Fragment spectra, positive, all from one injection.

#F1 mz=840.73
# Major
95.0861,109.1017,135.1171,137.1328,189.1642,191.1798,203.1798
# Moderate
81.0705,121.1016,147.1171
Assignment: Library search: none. Formula: undetermined. By mass alone: 147.1171 C11H15+, 137.1328 C10H17+, 135.1171 C10H15+, 109.1017 C8H13+, 95.0861 C7H11+. RT 7.8 min.

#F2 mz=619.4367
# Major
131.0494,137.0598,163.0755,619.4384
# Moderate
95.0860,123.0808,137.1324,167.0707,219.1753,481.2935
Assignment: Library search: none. Formula: undetermined. By mass alone: 167.0707 C9H11O3+, 137.1324 C10H17+, 123.0808 C8H11O+, 95.0860 C7H11+. RT 8.1 min.

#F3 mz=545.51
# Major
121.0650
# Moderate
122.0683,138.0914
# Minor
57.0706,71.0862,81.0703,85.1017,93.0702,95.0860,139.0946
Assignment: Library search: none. Formula: undetermined. By mass alone: 138.0914 C8H12NO+, 121.0650 C8H9O+. RT 11.0 min.

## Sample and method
Species: Euphorbiaceae
Mass spectrometer: Q-Exactive Plus
Preparation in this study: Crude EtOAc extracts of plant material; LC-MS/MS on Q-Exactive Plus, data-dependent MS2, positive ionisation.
Setting: New Caledonia
Method: Q-Exactive Plus, ddMS2, positive mode
Extract: ethyl acetate
Material: plant crude extract
Title: New Caledonian Euphorbiaceae part2
MassIVE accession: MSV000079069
